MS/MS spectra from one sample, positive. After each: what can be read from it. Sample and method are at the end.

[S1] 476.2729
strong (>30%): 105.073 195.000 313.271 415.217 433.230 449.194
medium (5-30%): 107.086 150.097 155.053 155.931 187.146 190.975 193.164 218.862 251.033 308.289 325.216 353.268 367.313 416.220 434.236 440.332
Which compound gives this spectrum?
A weak lead: LPE 16:0, C21H44NO7P, [M+Na]+. Retention 6.8 min.

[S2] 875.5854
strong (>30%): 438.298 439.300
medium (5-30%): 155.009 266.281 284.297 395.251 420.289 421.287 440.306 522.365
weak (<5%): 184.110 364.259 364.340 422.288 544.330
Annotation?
Tentative composition C42H89N2O12P2+. This ion alone may not settle the call. Estimated probability 0.86. Retention 7.0 min.
Peaks: m/z 522.365 C26H52NO9+; m/z 364.259 C18H39NO4P+; m/z 184.110 C6H19NO3P+; m/z 155.009 C5H3N2O4+

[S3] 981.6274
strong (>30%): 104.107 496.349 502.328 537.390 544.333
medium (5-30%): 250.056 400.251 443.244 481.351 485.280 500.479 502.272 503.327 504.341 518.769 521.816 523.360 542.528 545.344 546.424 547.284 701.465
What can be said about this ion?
Low-mass fragments fit 104.107 C5H14NO+. Retention 7.0 min.

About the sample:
Source: Mus musculus
Acquired on: maXis
Study design: Metabolomes of organs from germ-free and specific pathogen free female mice were profiled to see how the microbiota shapes the chemistry of many body sites. Tissues were extracted with ethanol-water or methanol-water, with blanks and pooled mixes included.
Sample metadata: health: healthy; method: extraction methanol-water (1:1); C18 positive ESI; extract: methanol-water (1:1); genotype: specific pathogen free; sex: female
Title: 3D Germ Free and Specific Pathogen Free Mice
